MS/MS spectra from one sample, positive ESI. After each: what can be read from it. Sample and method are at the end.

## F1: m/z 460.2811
176.991	22	C3H7NaO5P+
195.001	6	C3H9NaO6P+
399.224	8	C19H37NaO5P+ loss of C2H7NO
417.236	100	C19H39NaO6P+ loss of C2H5N
418.239	7
460.276	7	precursor
ID: Tentatively the lipid LPE O-16:1 (C21H44NO6P, [M+Na]+). (p = 0.54).

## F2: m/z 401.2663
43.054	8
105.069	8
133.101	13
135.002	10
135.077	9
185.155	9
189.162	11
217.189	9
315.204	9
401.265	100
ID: Fragments with one fitting formula: 133.101 C10H13+, 43.054 C3H7+.

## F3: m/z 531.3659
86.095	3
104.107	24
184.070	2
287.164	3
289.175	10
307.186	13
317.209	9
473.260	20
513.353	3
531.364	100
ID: Precursor loses H2O to 513.353. Fragments with one fitting formula: 104.107 C5H14NO+, 86.095 C5H12N+. Commonly read as 104.107 (choline), though other structures fit.

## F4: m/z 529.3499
104.105	4
278.147	3
287.160	60	C16H24NaO3+
289.173	4
305.170	35	C16H26NaO4+
306.174	3
389.304	2
480.340	4
529.348	100	precursor
ID: Tentative composition C30H50NaO6+. (p = 0.68).

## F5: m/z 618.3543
86.096	11	C5H12N+
104.107	100	C5H14NO+
146.980	6	C2H5NaO4P+
559.278	96	C29H45NaO7P+ loss of C3H9N
560.283	7
618.352	65	precursor
ID: Likely the lipid LPC 24:6 (C32H54NO7P, [M+Na]+). (p = 0.79).

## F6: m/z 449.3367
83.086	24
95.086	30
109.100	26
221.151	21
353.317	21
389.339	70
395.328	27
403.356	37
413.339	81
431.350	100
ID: Fragments with one fitting formula: 95.086 C7H11+, 83.086 C6H11+.

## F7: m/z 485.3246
57.070	5	C4H9+
71.084	5	C5H11+
95.085	3	C7H11+
146.981	6
273.221	4	C19H29O+
289.213	4	C19H29O2+
291.230	15	C19H31O2+
305.243	5
431.349	5
485.322	100	precursor
ID: Tentative composition C30H45O5+. The call may need more than this one scan. (p = 0.61).

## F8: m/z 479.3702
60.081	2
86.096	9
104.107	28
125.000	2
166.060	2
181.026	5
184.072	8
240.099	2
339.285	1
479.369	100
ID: Fragments with one fitting formula: 104.107 C5H14NO+, 86.096 C5H12N+, 60.081 C3H10N+. Commonly read as 104.107 (choline), though other structures fit.

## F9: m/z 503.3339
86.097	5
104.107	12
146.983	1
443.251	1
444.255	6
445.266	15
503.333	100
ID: Fragments with one fitting formula: 104.107 C5H14NO+, 86.097 C5H12N+. Commonly read as 104.107 (choline), 86.097 (leucine or isoleucine immonium), though other structures fit.

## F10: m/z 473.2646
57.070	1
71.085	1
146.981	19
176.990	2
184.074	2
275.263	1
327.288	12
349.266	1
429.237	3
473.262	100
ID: Fragments with one fitting formula: 71.085 C5H11+, 57.070 C4H9+.

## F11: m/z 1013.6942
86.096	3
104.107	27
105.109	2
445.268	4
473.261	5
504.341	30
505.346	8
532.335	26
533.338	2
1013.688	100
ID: Fragments with one fitting formula: 104.107 C5H14NO+, 86.096 C5H12N+. Commonly read as 104.107 (choline), though other structures fit.

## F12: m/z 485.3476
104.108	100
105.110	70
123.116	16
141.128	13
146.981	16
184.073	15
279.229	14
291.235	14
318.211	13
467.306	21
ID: Fragments with one fitting formula: 141.128 C9H17O+, 104.108 C5H14NO+. Commonly read as 104.108 (choline), though other structures fit.

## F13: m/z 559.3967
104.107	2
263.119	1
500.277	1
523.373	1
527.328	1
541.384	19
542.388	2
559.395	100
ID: Precursor loses H2O to 541.384. Fragments with one fitting formula: 104.107 C5H14NO+.

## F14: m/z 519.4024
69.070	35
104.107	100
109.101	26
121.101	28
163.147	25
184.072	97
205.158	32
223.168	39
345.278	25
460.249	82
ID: Fragments with one fitting formula: 121.101 C9H13+, 109.101 C8H13+, 104.107 C5H14NO+, 69.070 C5H9+. Commonly read as 104.107 (choline), though other structures fit.

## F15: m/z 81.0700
41.039	100	C3H5+ loss of C3H4
51.022	6
53.039	48	C4H5+ loss of C2H4
55.054	4	C4H7+ loss of C2H2
62.964	18
65.038	5	C5H5+ loss of CH4
66.047	10
77.037	11
79.054	46
81.069	29	precursor
ID: Tentative composition C6H9+. (p = 0.73).

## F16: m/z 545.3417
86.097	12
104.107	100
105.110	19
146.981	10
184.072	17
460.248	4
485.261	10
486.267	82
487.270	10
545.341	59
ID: Precursor loses C3H9N to 486.267. Fragments with one fitting formula: 104.107 C5H14NO+, 86.097 C5H12N+. Commonly read as 104.107 (choline), though other structures fit.

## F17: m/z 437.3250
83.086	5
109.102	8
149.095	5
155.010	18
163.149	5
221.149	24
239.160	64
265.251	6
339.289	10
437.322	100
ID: Fragments with one fitting formula: 163.149 C12H19+, 83.086 C6H11+.

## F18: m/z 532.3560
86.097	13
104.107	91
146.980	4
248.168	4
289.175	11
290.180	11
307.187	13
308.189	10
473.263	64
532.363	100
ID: Fragments with one fitting formula: 104.107 C5H14NO+, 86.097 C5H12N+. Commonly read as 104.107 (choline), though other structures fit.

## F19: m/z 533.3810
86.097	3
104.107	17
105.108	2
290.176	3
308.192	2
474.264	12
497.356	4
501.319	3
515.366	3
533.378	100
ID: Fragments with one fitting formula: 104.107 C5H14NO+, 86.097 C5H12N+. Commonly read as 104.107 (choline), 86.097 (leucine or isoleucine immonium), though other structures fit.

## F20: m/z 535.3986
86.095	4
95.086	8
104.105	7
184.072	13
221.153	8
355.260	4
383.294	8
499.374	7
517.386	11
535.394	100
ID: Precursor loses H2O to 517.386. Fragments with one fitting formula: 95.086 C7H11+, 86.095 C5H12N+.

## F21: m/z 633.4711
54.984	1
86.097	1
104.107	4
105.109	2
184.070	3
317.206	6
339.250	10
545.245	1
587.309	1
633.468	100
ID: Fragments with one fitting formula: 104.107 C5H14NO+, 86.097 C5H12N+. Commonly read as 104.107 (choline), though other structures fit.

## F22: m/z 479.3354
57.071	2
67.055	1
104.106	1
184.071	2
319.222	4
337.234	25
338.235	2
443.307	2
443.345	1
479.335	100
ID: Fragments with one fitting formula: 104.106 C5H14NO+, 67.055 C5H7+, 57.071 C4H9+.

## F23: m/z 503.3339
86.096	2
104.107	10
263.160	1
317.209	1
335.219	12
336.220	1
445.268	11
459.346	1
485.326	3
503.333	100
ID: Precursor loses CO2 to 459.346. Fragments with one fitting formula: 104.107 C5H14NO+, 86.096 C5H12N+. Commonly read as 104.107 (choline), though other structures fit.

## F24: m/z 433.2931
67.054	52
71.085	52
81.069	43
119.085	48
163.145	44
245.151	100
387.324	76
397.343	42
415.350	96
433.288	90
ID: Fragments with one fitting formula: 119.085 C9H11+, 71.085 C5H11+, 67.054 C5H7+.

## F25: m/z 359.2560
43.055	28	C3H7+
57.071	34	C4H9+
93.072	28
97.098	31
105.068	33
122.025	29
131.083	24
171.100	41	C7H16NaO3+
177.088	37	C9H14NaO2+
359.254	100	precursor
ID: Tentatively Pregnanetriol, CC(O)C1(O)CCC2C3CCC4CC(O)CCC4(C)C3CCC21C (C21H36O3, [M+Na]+). Class: Steroids and steroid derivatives. (p = 0.56).
Possible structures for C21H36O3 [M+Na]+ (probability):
  Pregnanetriol, CC(O)C1(O)CCC2C3CCC4CC(O)CCC4(C)C3CCC21C: 56%
  none of these: 44%

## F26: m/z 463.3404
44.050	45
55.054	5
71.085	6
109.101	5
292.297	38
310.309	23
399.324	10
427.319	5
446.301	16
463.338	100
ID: Precursor loses 2 H2O to 427.319, CH2O2 + H2O to 399.324. Fragments with one fitting formula: 109.101 C8H13+, 71.085 C5H11+, 55.054 C4H7+, 44.050 C2H6N+. Ranked ion formulas (unconfirmed): C23H47N2O7+, score 0.09.

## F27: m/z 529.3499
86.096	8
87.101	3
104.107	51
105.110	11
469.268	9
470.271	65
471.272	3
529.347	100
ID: Fragments with one fitting formula: 104.107 C5H14NO+, 86.096 C5H12N+. Commonly read as 104.107 (choline), though other structures fit. Ranked ion formulas (unconfirmed): C27H49N2O8+, score 0.24.

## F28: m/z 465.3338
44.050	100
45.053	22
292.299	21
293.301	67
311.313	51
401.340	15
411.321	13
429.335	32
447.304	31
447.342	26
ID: Fragments with one fitting formula: 44.050 C2H6N+.

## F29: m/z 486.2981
176.991	14	C3H7NaO5P+
425.240	9	C21H39NaO5P+ loss of C2H7NO
443.252	100	C21H41NaO6P+ loss of C2H5N
444.254	9
ID: Likely the lipid LPE O-18:2 (C23H46NO6P, [M+Na]+). (p = 0.89).

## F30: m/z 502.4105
57.071	13	C4H9+
69.070	19	C5H9+
83.085	14	C6H11+
97.101	18	C7H13+
109.102	22	C8H13+
151.111	13	C10H15O+
179.141	13
245.225	16	C18H29+
263.237	42	C18H31O+
281.246	100	C18H33O2+
ID: Ion C28H56NO6+, likely [M+NH4]+ of C28H52O6; structure open. Class: Fatty Acyls. (p = 0.88).

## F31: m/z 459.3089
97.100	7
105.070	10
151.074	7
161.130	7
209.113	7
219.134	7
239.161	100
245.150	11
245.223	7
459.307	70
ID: Fragments with one fitting formula: 105.070 C8H9+, 97.100 C7H13+.

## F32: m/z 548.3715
86.097	19	C5H12N+
104.107	71	C5H14NO+
146.981	26
184.072	67	C5H15NO4P+
342.308	5
343.310	9
488.282	9
489.284	37
530.358	12	C28H53NO6P+ loss of H2O
548.365	100	precursor
ID: Tentatively the lipid LPC 20:2 (C28H54NO7P, [M+H]+). (p = 0.57).

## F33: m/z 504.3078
57.070	5	C4H9+
120.966	58
164.008	84	C2H8NNaO4P+
227.124	11	C10H20NaO4+
341.304	81	C21H41O3+
363.286	6	C21H40NaO3+
445.268	5
461.262	100	C21H43NaO7P+ loss of C2H5N
462.267	8
504.308	39	precursor
ID: Ion C23H48NNaO7P+, likely [M+Na]+ of C23H48NO7P; structure open. Class: Glycerophospholipids. (p = 0.97).

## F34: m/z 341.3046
43.055	27	C3H7+
57.034	21	C3H5O+
57.070	100	C4H9+
71.086	54	C5H11+
81.070	14	C6H9+
83.085	12	C6H11+
85.102	28	C6H13+
95.086	26	C7H11+
109.101	13	C8H13+
341.305	25	precursor
ID: Likely the lipid MG 18:0 (C21H42O4, [M+H-H2O]+). (p = 0.79).

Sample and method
Organism: Homo sapiens
Acquired on: 6545 Q-TOF LC/MS
Title: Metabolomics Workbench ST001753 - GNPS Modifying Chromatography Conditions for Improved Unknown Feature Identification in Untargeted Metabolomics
